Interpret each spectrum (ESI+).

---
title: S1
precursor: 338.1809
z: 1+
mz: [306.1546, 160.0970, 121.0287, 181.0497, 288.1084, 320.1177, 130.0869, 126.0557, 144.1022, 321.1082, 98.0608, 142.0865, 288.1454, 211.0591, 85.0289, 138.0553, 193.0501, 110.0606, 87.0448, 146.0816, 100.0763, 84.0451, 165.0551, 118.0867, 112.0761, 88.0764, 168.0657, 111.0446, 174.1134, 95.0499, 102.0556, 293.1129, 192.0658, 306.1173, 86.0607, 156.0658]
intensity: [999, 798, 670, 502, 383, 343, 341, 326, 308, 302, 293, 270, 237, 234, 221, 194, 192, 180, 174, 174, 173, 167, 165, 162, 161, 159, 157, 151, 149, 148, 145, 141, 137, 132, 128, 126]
ann: [null, "C7H14NO3+", "C7H5O2+", "C9H9O4+", null, null, "C6H12NO2+", "C6H8NO2+", "C7H14NO2+", null, "C5H8NO+", "C7H12NO2+", "C13H22NO6+", null, "C4H5O2+", "C7H8NO2+", null, "C6H8NO+", "C4H7O2+", "C6H12NO3+", "C5H10NO+", "C4H6NO+", "C9H9O3+", "C5H12NO2+", "C6H10NO+", "C4H10NO+", "C8H10NO3+", "C6H7O2+", "C8H16NO3+", "C6H7O+", "C4H8NO2+", null, null, null, "C4H8NO+", "C7H10NO3+"]
Interpretation: Ion C14H28NO8+, likely [M+H]+ of C14H27NO8; structure open. Confidence 0.95. Retention 62 s.

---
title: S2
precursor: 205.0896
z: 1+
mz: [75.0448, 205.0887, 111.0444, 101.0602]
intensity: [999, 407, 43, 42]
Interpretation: Formula candidates: C9H17O3S+ 0.77. Assuming C9H17O3S+: main product ions: 111.0444 C6H7O2+, 101.0602 C5H9O2+, 75.0448 C3H7O2+. Retention 63 s.

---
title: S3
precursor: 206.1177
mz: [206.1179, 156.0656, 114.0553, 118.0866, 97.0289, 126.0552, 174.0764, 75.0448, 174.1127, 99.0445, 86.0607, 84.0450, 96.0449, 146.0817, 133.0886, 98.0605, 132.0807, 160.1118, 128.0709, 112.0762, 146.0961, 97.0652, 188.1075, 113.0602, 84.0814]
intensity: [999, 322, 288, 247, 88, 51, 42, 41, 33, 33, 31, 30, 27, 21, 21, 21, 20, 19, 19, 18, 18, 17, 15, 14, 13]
ann: ["precursor", null, "C5H8NO2+", "C5H12NO2+", "C5H5O2+", "C6H8NO2+", null, "C3H7O2+", null, "C5H7O2+", "C4H8NO+", "C4H6NO+", "C5H6NO+", null, null, "C5H8NO+", "C9H10N+", "C11H14N+", "C6H10NO2+", "C6H10NO+", "C10H12N+", "C6H9O+", "C12H14NO+", "C6H9O2+", "C5H10N+"]
Interpretation: Best ion formula, uncertain: C12H16NO2+. Confidence 0.81. Retention 63 s.

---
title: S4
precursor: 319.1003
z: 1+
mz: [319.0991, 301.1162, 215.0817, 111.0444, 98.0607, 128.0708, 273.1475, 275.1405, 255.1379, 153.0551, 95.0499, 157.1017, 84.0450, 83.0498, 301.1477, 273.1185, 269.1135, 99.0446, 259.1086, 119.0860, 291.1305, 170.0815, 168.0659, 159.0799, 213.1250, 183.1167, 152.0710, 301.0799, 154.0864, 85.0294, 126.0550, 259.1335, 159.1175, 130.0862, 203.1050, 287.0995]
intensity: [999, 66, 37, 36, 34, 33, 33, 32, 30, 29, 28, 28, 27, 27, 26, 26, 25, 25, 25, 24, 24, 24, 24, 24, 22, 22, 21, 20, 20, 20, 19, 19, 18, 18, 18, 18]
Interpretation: Best ion formula, uncertain: C11H20NaO9+. A better scan would help confirm this. Retention 64 s.

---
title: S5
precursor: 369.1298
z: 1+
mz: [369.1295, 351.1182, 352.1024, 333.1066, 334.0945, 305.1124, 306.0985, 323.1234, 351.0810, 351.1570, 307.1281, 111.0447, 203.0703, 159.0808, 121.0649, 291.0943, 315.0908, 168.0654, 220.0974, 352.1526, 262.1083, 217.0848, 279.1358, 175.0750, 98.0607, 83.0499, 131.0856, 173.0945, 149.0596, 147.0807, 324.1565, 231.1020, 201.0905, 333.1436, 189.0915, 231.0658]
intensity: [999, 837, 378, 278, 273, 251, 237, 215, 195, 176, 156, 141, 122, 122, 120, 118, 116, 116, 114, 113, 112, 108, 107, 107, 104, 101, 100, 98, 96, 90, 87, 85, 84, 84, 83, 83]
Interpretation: Composition C16H21N2O8+; not identified further. A better scan would help confirm this. Retention 65 s.

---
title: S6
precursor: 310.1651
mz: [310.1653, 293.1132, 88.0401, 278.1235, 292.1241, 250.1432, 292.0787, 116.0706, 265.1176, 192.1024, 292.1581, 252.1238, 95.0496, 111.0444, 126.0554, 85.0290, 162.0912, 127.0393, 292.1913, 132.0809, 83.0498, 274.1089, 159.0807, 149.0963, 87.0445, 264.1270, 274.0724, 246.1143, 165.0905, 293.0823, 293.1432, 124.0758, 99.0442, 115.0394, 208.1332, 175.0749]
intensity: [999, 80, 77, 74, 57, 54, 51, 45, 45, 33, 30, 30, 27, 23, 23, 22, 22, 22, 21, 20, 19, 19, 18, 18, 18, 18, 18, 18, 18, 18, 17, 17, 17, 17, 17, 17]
ann: ["precursor", null, "C3H6NO2+", null, null, null, null, "C5H10NO2+", null, "C11H14NO2+", null, "C13H18NO4+", "C6H7O+", "C6H7O2+", "C6H8NO2+", "C4H5O2+", "C10H12NO+", "C6H7O3+", null, "C9H10N+", "C5H7O+", null, "C11H11O+", "C10H13O+", "C4H7O2+", null, null, null, null, null, null, "C7H10NO+", "C5H7O2+", "C5H7O3+", "C12H18NO2+", null]
Interpretation: Best ion formula, uncertain: C16H24NO5+. Confidence 0.67. Retention 67 s.

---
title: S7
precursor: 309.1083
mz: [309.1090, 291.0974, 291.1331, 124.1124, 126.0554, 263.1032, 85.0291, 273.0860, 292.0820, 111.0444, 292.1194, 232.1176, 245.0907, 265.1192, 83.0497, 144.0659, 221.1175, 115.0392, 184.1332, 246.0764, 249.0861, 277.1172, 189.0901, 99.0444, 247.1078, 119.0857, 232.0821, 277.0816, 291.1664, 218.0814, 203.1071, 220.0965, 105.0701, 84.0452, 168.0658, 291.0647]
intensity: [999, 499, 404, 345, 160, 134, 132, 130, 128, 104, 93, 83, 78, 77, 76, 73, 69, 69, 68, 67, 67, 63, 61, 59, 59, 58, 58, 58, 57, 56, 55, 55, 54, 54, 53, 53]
ann: ["precursor", null, null, "C8H14N+", "C6H8NO2+", "C13H15N2O4+", "C4H5O2+", null, "C14H14NO6+", "C6H7O2+", null, null, "C10H15NO6+•", "C13H17N2O4+", "C5H7O+", "C6H10NO3+", "C13H17O3+", "C5H7O3+", null, "C13H12NO4+", null, null, null, "C5H7O2+", "C13H15N2O3+", "C9H11+", "C9H14NO6+", null, null, "C12H12NO3+", "C13H15O2+", null, "C8H9+", "C4H6NO+", "C8H10NO3+", null]
Interpretation: Ion C14H17N2O6+, likely [M+H]+ of C14H16N2O6; structure open. Confidence 0.85. Retention 73 s.
Possible structures for C14H16N2O6 [M+H]+ (probability): Indicaxanthin, O=C([O-])C1=CC(=CC=[N+]2CCCC2C(=O)O)CC(C(=O)O)N1 13% | other 87%

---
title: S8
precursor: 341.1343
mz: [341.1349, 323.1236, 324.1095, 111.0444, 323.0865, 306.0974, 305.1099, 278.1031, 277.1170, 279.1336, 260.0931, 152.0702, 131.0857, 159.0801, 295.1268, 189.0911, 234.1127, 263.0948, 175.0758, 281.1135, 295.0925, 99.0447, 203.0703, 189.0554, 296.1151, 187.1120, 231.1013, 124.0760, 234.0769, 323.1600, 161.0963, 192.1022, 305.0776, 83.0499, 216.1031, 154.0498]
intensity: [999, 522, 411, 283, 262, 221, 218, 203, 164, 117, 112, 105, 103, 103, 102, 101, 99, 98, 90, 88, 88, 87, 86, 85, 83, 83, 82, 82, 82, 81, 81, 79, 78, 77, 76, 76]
ann: ["precursor", null, "C15H18NO7+", "C6H7O2+", null, "C15H16NO6+", null, "C14H16NO5+", null, null, "C14H14NO4+", "C8H10NO2+", "C10H11+", "C11H11O+", null, "C12H13O2+", "C13H16NO3+", null, "C11H11O2+", "C13H17N2O5+", "C13H15N2O6+", "C5H7O2+", "C12H11O3+", "C11H9O3+", null, "C13H15O+", null, "C7H10NO+", "C12H12NO4+", null, "C11H13O+", "C11H14NO2+", null, "C5H7O+", "C13H14NO2+", "C7H8NO3+"]
Interpretation: Composition C15H21N2O7+; not identified further. Confidence 0.99. Retention 75 s.

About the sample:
Source given for the study: environmental samples
Acquired on: Q Exactive
Study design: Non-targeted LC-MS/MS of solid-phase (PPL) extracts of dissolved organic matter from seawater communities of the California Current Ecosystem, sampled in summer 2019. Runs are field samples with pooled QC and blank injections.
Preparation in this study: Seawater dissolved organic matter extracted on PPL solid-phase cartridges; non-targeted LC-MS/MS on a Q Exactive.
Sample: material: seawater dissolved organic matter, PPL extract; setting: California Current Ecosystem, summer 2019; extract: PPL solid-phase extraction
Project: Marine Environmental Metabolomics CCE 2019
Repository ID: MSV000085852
